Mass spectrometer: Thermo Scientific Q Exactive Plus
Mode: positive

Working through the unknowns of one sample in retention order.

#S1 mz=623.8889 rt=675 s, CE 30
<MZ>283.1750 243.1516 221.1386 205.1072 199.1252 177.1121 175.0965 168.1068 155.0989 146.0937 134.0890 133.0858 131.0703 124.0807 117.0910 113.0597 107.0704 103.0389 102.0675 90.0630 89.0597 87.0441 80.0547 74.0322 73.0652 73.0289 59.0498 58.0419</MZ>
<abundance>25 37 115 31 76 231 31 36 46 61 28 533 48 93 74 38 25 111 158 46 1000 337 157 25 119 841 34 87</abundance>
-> Low-mass fragments fit 117.0910 C6H13O2+, 103.0389 C4H7O3+, 89.0597 C4H9O2+, 87.0441 C4H7O2+, 73.0652 C4H9O+, 73.0289 C3H5O2+. Commonly read as 89.0597 (polyethylene glycol unit), though other structures fit. Formula: undetermined. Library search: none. The spectrum may be mixed.

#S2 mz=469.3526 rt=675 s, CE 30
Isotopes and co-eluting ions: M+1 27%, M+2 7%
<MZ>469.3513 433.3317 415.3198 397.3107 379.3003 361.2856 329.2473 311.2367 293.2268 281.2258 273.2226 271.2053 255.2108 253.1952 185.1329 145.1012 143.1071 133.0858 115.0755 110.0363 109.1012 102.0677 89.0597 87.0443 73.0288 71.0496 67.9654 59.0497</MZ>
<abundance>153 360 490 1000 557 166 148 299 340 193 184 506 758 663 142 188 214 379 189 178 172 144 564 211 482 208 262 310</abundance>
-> C27H49O6+; most likely C27H48O6 as [M+H]+. No structure assigned. (p = 0.88).
Annotated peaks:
  59.0497 C3H7O+
  71.0496 C4H7O+
  73.0288 C3H5O2+
  87.0443 C4H7O2+
  109.1012 C8H13+
  110.0363 C6H6O2+•
  115.0755 C6H11O2+
  143.1071 C8H15O2+
  145.1012 C11H13+
  185.1329 C14H17+
  253.1952 C19H25+
  255.2108 C19H27+
  379.3003 C27H39O+ loss of H10O5
  397.3107 C27H41O2+ loss of H8O4
  415.3198 C27H43O3+ loss of 3 H2O
  433.3317 C27H45O4+ loss of 2 H2O
  469.3513 C27H49O6+ (precursor)

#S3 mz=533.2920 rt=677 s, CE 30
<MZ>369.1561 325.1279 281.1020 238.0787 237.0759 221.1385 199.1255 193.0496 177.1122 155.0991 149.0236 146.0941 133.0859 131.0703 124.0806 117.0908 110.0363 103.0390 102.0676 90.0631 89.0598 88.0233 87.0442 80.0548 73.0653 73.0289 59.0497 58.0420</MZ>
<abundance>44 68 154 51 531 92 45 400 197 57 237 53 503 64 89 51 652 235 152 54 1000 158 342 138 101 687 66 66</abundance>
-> Low-mass fragments fit 131.0703 C6H11O3+, 117.0908 C6H13O2+, 103.0390 C4H7O3+, 89.0598 C4H9O2+, 87.0442 C4H7O2+, 73.0653 C4H9O+, 73.0289 C3H5O2+, 59.0497 C3H7O+. Commonly read as 89.0598 (polyethylene glycol unit), though other structures fit. Candidate ion formulas, none certain: C21H45N2O13+ (87% of fragment height). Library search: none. The spectrum may be mixed.

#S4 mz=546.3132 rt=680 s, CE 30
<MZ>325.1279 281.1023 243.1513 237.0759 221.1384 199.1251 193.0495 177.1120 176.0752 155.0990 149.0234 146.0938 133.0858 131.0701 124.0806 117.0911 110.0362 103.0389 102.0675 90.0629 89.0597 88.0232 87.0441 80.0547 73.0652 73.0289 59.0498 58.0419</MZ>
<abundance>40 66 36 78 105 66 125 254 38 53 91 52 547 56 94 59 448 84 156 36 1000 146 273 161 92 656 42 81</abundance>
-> Low-mass fragments fit 131.0701 C6H11O3+, 117.0911 C6H13O2+, 103.0389 C4H7O3+, 89.0597 C4H9O2+, 87.0441 C4H7O2+, 73.0652 C4H9O+, 73.0289 C3H5O2+. Commonly read as 89.0597 (polyethylene glycol unit), though other structures fit. Candidate ion formulas, none certain: C23H48NO13+ (84% of fragment height). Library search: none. The spectrum may be mixed.

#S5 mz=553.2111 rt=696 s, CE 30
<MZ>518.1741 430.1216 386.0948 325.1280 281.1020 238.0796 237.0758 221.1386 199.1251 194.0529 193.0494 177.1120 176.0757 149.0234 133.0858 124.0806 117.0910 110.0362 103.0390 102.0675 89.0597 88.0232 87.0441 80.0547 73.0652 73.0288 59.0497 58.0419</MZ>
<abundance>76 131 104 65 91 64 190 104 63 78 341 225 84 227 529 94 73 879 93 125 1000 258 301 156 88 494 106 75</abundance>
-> C26H34NO12+; most likely C26H30O12 as [M+NH4]+. No structure assigned. What was isolated is the M+1 isotope of that ion. (p = 0.72) The spectrum may be mixed.

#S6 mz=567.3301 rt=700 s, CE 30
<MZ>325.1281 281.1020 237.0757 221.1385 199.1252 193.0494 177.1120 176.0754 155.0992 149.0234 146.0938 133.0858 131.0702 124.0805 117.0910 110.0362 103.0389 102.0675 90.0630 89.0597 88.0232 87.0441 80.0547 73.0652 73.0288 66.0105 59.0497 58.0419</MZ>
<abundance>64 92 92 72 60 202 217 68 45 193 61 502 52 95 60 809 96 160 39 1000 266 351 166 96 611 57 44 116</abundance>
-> Low-mass fragments fit 131.0702 C6H11O3+, 117.0910 C6H13O2+, 103.0389 C4H7O3+, 89.0597 C4H9O2+, 87.0441 C4H7O2+, 73.0652 C4H9O+, 73.0288 C3H5O2+. Commonly read as 89.0597 (polyethylene glycol unit), though other structures fit. Candidate ion formulas, none certain: C34H47O7+ (84% of fragment height). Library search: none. The spectrum may be mixed.

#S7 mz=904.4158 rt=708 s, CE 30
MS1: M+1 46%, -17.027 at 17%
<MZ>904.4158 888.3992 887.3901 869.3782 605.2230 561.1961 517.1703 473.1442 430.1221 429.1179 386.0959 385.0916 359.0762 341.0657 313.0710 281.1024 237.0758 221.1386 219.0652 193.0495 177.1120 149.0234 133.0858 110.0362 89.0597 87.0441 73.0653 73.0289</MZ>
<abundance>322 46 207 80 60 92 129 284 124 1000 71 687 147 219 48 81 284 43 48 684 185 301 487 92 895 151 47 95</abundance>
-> C42H66NO20+; most likely C42H62O20 as [M+NH4]+. No structure assigned. Likely class: Benzene and substituted derivatives. (p = 0.85).
Annotated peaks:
  73.0289 C3H5O2+
  73.0653 C4H9O+
  87.0441 C4H7O2+
  89.0597 C4H9O2+
  149.0234 C8H5O3+
  177.1120 C8H17O4+
  193.0495 C10H9O4+
  219.0652 C12H11O4+
  221.1386 C10H21O5+
  237.0758 C12H13O5+
  281.1024 C14H17O6+
  313.0710 C17H13O6+
  341.0657 C18H13O7+
  359.0762 C18H15O8+
  385.0916 C20H17O8+
  429.1179 C22H21O9+
  473.1442 C24H25O10+
  869.3782 C42H61O19+ loss of H2O + NH3
  887.3901 C42H63O20+ loss of NH3
  904.4158 C42H66NO20+ (precursor)
Structure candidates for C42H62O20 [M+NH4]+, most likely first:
  O=C(OCCOCCOCCOCCOCCOCCO)c1ccc(C(=O)OCCOC(=O)c2ccc(C(=O)OCCOCCOCCOCCOCCOCCO)cc2)cc1 (in silico) 0.06
  O=C(OCCOCCOCCOCCOCCOCCO)c1cccc(C(=O)OCCOC(=O)c2cccc(C(=O)OCCOCCOCCOCCOCCOCCO)c2)c1 (in silico) 0.04
  not listed 0.90

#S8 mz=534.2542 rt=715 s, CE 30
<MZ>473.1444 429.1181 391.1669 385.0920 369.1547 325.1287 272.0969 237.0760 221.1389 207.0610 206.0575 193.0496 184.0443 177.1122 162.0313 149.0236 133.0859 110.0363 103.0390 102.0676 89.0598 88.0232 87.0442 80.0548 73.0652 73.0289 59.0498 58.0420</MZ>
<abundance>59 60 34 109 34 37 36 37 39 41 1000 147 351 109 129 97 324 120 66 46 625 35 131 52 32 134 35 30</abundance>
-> Candidate ion formulas, none certain: C24H40NO12+ (83% of fragment height). Top candidate: [M+NH4]+ of C24H36O12. Assuming C24H40NO12+: main product ions: 193.0496 C10H9O4+, 184.0443 C4H10NO7+, 177.1122 C8H17O4+, 149.0236 C8H5O3+, 103.0390 C4H7O3+, 89.0598 C4H9O2+, 87.0442 C4H7O2+, 73.0289 C3H5O2+. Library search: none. The spectrum may be mixed.

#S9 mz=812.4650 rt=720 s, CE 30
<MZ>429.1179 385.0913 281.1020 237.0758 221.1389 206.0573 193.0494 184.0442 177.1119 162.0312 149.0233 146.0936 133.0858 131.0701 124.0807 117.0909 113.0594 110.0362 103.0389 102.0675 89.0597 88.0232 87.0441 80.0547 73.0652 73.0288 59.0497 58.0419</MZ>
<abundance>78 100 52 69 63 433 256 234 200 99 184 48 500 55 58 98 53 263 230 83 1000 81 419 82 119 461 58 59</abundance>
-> Low-mass fragments fit 131.0701 C6H11O3+, 117.0909 C6H13O2+, 103.0389 C4H7O3+, 89.0597 C4H9O2+, 87.0441 C4H7O2+, 73.0652 C4H9O+, 73.0288 C3H5O2+, 59.0497 C3H7O+. Commonly read as 89.0597 (polyethylene glycol unit), though other structures fit. Formula: undetermined. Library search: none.

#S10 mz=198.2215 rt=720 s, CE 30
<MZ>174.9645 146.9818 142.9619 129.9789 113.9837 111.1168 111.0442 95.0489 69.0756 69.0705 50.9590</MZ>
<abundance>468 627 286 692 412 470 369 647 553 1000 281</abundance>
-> Ion formula probably C13H28N+. Some main peaks are unassigned, so the spectrum may be mixed.

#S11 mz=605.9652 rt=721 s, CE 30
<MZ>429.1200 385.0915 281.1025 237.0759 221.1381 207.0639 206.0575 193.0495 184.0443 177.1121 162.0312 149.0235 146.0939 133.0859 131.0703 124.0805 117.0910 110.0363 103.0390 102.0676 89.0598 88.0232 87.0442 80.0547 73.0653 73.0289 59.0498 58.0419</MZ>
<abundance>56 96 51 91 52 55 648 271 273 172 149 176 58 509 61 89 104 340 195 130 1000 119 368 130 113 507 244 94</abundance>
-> Low-mass fragments fit 131.0703 C6H11O3+, 117.0910 C6H13O2+, 103.0390 C4H7O3+, 89.0598 C4H9O2+, 87.0442 C4H7O2+, 73.0653 C4H9O+, 73.0289 C3H5O2+, 59.0498 C3H7O+. Commonly read as 89.0598 (polyethylene glycol unit), though other structures fit. Formula: undetermined. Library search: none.

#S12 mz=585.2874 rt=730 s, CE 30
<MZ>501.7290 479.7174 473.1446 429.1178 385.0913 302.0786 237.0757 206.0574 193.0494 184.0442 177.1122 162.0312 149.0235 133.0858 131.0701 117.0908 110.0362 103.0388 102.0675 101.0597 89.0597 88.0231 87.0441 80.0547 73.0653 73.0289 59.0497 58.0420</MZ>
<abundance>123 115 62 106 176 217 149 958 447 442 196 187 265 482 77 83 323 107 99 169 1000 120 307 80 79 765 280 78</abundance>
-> Low-mass fragments fit 131.0701 C6H11O3+, 117.0908 C6H13O2+, 103.0388 C4H7O3+, 101.0597 C5H9O2+, 89.0597 C4H9O2+, 87.0441 C4H7O2+, 73.0653 C4H9O+, 73.0289 C3H5O2+, 59.0497 C3H7O+. Commonly read as 89.0597 (polyethylene glycol unit), though other structures fit. Formula: undetermined. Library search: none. The spectrum may be mixed.

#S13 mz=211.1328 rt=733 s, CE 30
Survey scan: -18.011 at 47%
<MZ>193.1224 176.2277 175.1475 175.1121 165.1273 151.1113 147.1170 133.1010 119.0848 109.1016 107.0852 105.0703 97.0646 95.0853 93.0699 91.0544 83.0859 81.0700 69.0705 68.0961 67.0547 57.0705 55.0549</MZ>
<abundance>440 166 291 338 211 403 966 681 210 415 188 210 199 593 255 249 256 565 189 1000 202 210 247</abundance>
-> C12H19O3+; most likely C12H18O3 as [M+H]+. No structure assigned. (p = 0.89).
Annotated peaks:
  55.0549 C4H7+ loss of C8H12O3
  57.0705 C4H9+ loss of C8H10O3
  67.0547 C5H7+ loss of C7H12O3
  69.0705 C5H9+ loss of C7H10O3
  81.0700 C6H9+ loss of C6H10O3
  83.0859 C6H11+ loss of C6H8O3
  91.0544 C7H7+ loss of C5H12O3
  93.0699 C7H9+ loss of C5H10O3
  95.0853 C7H11+ loss of C5H8O3
  97.0646 C6H9O+ loss of C6H10O2
  105.0703 C8H9+ loss of C4H10O3
  107.0852 C8H11+ loss of C4H8O3
  109.1016 C8H13+ loss of C4H6O3
  119.0848 C9H11+ loss of C3H8O3
  147.1170 C11H15+ loss of CH2O2 + H2O
  151.1113 C10H15O+ loss of C2H4O2
  165.1273 C11H17O+ loss of CH2O2
  175.1121 C12H15O+ loss of 2 H2O
  193.1224 C12H17O2+ loss of H2O
Structure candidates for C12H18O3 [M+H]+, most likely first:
  Jasmonic acid, CCC=CCC1C(=O)CCC1CC(=O)O 0.26
  Dihydro-3-(2-octenyl)-2,5-furandione, CCCCCC=CCC1CC(=O)OC1=O 0.06
  1-oxacyclotridec-9-ene-2,13-dione, O=C1CCC=CCCCCCCC(=O)O1 0.05
  furan-2-ylmethyl heptanoate, CCCCCCC(=O)OCc1ccco1 0.04
  not listed 0.59

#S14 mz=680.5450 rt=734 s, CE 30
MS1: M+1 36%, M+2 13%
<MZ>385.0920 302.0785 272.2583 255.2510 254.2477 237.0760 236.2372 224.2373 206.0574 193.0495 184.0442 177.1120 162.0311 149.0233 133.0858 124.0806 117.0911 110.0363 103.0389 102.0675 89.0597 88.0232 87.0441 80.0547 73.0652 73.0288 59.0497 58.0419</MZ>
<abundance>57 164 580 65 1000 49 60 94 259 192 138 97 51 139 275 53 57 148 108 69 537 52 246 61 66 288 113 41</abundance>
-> Low-mass fragments fit 117.0911 C6H13O2+, 103.0389 C4H7O3+, 89.0597 C4H9O2+, 87.0441 C4H7O2+, 73.0652 C4H9O+, 73.0288 C3H5O2+, 59.0497 C3H7O+. Commonly read as 89.0597 (polyethylene glycol unit), though other structures fit. Formula: undetermined. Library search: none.

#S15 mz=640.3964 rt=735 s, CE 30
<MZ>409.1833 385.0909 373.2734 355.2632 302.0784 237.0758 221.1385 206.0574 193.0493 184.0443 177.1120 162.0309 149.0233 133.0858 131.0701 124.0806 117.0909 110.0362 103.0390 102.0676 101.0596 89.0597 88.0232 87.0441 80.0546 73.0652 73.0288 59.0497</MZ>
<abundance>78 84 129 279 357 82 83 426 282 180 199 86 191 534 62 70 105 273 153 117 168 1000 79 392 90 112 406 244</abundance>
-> Candidate ion formulas, none certain: C34H59NO8P+ (97% of fragment height). Top candidate: [M+H]+ of C34H58NO8P. Assuming C34H59NO8P+: fragments: 373.2734 C24H37O3+, 355.2632 C24H35O2+, 302.0784 C12H17NO6P+, 237.0758 C12H13O5+, 206.0574 C7H13NO4P+, 193.0493 C10H9O4+, 162.0309 C5H9NO3P+, 149.0233 C8H5O3+, 131.0701 C6H11O3+, 117.0909 C6H13O2+, 103.0390 C4H7O3+, 101.0596 C5H9O2+, 87.0441 C4H7O2+, 73.0652 C4H9O+, 73.0288 C3H5O2+, 59.0497 C3H7O+. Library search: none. The spectrum may be mixed.

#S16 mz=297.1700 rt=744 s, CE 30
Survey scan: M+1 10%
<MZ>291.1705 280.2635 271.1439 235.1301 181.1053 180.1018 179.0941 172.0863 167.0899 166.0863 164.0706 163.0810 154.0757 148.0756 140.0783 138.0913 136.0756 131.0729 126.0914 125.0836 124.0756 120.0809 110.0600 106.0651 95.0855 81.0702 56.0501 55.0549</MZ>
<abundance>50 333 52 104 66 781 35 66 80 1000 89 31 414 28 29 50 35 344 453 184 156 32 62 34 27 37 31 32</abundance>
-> Likely multiply charged ion. This ion alone may not settle the call. (p = 0.90)

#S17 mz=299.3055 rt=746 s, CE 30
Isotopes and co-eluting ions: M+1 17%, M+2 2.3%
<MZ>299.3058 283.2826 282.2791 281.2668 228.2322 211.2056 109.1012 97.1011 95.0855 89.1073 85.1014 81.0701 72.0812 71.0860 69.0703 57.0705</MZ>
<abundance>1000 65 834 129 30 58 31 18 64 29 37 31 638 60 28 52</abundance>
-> C18H39N2O+; most likely C18H38N2O as [M+H]+. No structure assigned. (p = 1.00).
Annotated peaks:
  57.0705 C4H9+
  71.0860 C5H11+
  72.0812 C4H10N+
  85.1014 C6H13+
  95.0855 C7H11+
  211.2056 C14H27O+ loss of C4H12N2
  282.2791 C18H36NO+ loss of NH3
  299.3058 C18H39N2O+ (precursor)
Structure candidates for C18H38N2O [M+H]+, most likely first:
  N-(4-aminobutyl)tetradecanamide, CCCCCCCCCCCCCC(=O)NCCCCN 0.30
  not listed 0.70

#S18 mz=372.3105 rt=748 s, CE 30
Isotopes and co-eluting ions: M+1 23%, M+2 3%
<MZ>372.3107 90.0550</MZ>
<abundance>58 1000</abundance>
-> Ion formula probably C21H42NO4+. (p = 0.90).
Annotated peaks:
  90.0550 C3H8NO2+
  372.3107 C21H42NO4+ (precursor)

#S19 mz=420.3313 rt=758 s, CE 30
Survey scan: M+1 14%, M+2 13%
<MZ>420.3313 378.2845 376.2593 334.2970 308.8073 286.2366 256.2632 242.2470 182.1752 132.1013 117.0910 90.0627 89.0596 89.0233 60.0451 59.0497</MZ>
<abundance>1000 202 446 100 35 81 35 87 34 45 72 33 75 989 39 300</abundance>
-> Neutral losses: C3H6 to 378.2845. Low-mass fragments fit 117.0910 C6H13O2+, 89.0596 C4H9O2+, 89.0233 C3H5O3+, 59.0497 C3H7O+. Formula: undetermined. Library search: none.
